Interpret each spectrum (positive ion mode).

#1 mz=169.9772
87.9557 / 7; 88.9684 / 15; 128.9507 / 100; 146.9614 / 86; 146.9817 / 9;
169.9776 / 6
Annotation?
Reads as inorganic or metal-containing ion. RT = 13.2 min

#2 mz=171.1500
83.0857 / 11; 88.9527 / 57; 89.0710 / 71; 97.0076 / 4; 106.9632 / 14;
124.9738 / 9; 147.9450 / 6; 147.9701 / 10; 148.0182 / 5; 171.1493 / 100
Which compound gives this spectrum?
Likely formula C9H18N2O ([M+H]+, ion C9H19N2O+). RT = 13.3 min

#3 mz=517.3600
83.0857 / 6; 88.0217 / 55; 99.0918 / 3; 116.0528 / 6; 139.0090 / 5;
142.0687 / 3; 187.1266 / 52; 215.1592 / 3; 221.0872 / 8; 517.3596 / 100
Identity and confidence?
By mass alone: 99.0918 C5H11N2+, 83.0857 C6H11+. Ranked ion formulas (unconfirmed): C27H54N2O3PS+, score 0.22. RT = 12.1 min

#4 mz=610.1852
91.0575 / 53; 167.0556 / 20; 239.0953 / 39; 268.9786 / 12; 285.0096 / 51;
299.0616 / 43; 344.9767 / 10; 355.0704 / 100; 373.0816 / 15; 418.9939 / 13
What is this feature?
Reads as siloxane background ion. RT = 12.4 min

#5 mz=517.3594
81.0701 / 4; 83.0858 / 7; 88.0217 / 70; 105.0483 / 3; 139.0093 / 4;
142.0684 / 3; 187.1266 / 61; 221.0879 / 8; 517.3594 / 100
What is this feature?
By mass alone: 83.0858 C6H11+, 81.0701 C6H9+. RT = 12.6 min

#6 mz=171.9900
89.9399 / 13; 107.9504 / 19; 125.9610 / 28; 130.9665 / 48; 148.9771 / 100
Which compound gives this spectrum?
Reads as inorganic or metal-containing ion. RT = 13.4 min

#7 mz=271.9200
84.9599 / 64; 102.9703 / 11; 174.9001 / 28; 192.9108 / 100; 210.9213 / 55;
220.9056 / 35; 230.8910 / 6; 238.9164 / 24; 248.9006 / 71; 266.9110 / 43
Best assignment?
Reads as inorganic or metal-containing ion. RT = 13.2 min

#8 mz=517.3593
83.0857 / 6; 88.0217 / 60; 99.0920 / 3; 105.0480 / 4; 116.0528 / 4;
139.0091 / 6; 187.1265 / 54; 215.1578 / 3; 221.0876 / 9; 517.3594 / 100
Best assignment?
By mass alone: 99.0920 C5H11N2+, 83.0857 C6H11+. RT = 12.2 min

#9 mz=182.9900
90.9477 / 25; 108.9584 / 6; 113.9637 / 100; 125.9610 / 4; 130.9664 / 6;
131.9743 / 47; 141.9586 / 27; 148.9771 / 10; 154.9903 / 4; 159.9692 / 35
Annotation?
Reads as inorganic or metal-containing ion. RT = 13.3 min

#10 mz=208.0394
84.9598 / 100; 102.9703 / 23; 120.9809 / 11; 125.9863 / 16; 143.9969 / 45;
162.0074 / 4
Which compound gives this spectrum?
Likely calcium adduct ion: CaC7H10N3O2+. RT = 13.3 min

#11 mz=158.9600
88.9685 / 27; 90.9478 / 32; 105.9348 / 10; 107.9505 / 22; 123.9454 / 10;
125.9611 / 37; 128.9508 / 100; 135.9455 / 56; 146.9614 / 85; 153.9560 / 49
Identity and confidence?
Reads as inorganic or metal-containing ion. RT = 13.4 min

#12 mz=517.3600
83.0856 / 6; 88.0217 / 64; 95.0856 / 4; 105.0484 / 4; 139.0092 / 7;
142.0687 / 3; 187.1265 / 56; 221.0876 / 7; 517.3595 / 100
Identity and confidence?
By mass alone: 95.0856 C7H11+, 83.0856 C6H11+. RT = 12.4 min

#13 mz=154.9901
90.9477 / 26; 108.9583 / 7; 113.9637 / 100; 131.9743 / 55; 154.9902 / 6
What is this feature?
Likely iron adduct ion: FeC4H7N2O+. RT = 13.3 min

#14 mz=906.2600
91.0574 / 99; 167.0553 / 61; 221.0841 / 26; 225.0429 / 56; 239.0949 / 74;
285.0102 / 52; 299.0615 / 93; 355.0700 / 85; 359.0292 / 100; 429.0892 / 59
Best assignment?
Reads as siloxane background ion. RT = 13.0 min

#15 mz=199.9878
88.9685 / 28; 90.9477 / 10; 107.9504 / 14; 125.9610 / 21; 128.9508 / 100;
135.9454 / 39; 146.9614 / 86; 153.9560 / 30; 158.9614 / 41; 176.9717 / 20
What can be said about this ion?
Reads as inorganic or metal-containing ion. RT = 13.4 min

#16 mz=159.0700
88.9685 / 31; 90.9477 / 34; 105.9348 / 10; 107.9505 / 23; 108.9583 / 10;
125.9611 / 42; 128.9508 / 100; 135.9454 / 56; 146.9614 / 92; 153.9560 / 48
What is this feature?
Reads as inorganic or metal-containing ion. RT = 13.4 min

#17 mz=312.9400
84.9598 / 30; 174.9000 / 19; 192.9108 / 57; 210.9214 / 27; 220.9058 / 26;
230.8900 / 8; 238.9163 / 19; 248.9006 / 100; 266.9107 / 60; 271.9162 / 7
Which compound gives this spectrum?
Reads as inorganic or metal-containing ion. RT = 13.2 min

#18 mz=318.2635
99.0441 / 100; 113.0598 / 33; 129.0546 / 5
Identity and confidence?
Ranked ion formulas (unconfirmed): C17H36NO4+, score 0.87. If C17H36NO4+: peaks explained: 129.0546 C6H9O3+, 113.0598 C6H9O2+, 99.0441 C5H7O2+. RT = 13.4 min

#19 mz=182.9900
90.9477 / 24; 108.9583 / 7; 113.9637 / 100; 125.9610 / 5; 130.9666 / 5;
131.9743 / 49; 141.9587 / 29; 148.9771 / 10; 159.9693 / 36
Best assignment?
Reads as inorganic or metal-containing ion. RT = 13.4 min

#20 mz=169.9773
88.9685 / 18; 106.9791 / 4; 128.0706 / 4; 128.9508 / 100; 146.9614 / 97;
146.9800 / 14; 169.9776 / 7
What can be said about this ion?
Reads as inorganic or metal-containing ion. RT = 13.3 min

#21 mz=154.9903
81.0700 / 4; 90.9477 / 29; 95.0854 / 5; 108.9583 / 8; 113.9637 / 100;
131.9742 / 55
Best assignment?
Likely iron adduct ion: FeC4H7N2O+. RT = 13.4 min

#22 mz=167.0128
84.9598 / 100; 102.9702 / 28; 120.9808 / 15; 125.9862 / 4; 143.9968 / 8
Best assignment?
Reads as inorganic or metal-containing ion. RT = 13.2 min

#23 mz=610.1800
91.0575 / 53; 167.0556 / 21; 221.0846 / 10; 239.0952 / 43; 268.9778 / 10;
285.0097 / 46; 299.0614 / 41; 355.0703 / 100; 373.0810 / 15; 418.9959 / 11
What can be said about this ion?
Reads as siloxane background ion. RT = 12.3 min

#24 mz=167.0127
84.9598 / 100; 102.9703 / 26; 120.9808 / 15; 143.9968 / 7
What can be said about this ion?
Reads as inorganic or metal-containing ion. RT = 13.4 min

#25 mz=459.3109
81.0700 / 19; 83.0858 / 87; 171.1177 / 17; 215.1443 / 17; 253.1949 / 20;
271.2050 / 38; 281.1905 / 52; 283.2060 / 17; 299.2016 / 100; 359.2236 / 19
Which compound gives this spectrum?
Best ion formula, uncertain: C28H43O5+. RT = 12.1 min.
Peak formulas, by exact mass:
  81.0700 C6H9+
  83.0858 C6H11+
  171.1177 C13H15+
  253.1949 C19H25+
  271.2050 C19H27O+
  281.1905 C20H25O+
  283.2060 C20H27O+
  299.2016 C20H27O2+

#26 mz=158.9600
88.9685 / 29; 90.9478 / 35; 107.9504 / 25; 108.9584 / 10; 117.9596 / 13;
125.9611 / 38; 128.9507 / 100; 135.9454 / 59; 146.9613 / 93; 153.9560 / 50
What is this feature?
Reads as inorganic or metal-containing ion. RT = 13.3 min

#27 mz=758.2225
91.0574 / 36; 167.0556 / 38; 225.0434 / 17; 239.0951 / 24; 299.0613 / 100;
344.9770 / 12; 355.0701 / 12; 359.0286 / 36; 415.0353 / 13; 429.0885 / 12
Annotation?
Reads as siloxane background ion. RT = 12.9 min

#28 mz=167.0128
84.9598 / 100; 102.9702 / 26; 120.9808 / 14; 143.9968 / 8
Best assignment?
Reads as inorganic or metal-containing ion. RT = 13.3 min

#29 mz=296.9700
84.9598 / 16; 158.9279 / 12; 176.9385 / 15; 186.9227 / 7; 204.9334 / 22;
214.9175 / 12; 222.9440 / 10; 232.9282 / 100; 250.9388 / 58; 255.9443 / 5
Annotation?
Reads as inorganic or metal-containing ion. RT = 13.2 min

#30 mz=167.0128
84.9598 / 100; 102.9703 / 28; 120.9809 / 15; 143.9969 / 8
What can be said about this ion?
Reads as inorganic or metal-containing ion. RT = 13.5 min

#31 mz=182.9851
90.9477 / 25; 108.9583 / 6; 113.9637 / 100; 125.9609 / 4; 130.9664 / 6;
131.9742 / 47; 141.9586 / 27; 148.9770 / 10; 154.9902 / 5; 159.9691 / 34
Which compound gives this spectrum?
Likely iron adduct ion: FeC5H7N2O2+. RT = 13.2 min

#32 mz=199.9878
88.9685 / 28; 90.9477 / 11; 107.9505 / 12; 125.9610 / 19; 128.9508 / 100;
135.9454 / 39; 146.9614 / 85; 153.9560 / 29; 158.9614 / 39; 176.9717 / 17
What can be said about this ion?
Reads as inorganic or metal-containing ion. RT = 13.3 min

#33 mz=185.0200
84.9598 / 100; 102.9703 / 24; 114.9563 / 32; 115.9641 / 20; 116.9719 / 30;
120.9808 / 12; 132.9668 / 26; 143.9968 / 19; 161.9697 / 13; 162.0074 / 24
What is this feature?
Reads as inorganic or metal-containing ion. RT = 13.2 min

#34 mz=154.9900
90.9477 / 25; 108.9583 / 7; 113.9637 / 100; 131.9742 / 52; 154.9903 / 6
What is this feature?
Reads as inorganic or metal-containing ion. RT = 13.2 min

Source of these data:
Source given for the study: environmental samples
Acquired on: Q Exactive
Sample: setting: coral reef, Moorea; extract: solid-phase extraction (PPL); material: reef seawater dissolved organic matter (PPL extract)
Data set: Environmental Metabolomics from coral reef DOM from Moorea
